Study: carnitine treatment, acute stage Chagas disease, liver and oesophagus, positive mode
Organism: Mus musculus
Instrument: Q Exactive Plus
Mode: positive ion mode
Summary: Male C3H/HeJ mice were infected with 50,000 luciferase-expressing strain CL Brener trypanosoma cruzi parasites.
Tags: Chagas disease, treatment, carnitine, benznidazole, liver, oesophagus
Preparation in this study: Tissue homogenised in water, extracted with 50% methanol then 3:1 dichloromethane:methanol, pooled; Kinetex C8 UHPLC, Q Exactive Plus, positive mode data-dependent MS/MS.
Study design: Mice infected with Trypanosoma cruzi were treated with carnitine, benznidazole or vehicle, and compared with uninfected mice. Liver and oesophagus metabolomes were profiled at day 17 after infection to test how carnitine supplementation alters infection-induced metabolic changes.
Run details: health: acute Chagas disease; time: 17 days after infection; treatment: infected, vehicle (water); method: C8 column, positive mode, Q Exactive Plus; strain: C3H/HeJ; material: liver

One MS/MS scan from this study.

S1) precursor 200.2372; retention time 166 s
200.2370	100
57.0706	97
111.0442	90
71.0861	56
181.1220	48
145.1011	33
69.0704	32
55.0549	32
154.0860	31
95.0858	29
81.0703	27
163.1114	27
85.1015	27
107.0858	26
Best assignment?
Best ion formula, uncertain: C13H30N+.
